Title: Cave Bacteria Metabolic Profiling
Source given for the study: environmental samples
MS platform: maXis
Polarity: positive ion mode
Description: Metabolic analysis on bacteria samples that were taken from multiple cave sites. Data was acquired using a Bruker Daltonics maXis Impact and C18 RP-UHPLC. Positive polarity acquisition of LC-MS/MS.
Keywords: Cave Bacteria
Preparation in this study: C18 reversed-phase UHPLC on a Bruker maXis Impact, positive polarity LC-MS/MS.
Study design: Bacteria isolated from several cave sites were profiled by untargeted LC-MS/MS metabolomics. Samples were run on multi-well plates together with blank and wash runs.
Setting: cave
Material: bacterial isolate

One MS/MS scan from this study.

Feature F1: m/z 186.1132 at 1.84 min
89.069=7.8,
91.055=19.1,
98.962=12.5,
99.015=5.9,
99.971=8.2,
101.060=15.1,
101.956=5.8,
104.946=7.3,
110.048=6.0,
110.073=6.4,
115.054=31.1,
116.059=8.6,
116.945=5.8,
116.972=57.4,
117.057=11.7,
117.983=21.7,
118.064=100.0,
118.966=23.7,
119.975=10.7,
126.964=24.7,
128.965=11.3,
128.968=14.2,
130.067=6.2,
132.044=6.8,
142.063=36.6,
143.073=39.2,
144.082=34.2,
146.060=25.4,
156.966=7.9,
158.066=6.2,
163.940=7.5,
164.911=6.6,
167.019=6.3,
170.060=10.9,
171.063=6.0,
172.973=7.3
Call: Tentative composition C9H16NO3+. A better scan would help confirm this. Much of the strong signal is not assigned to this ion.
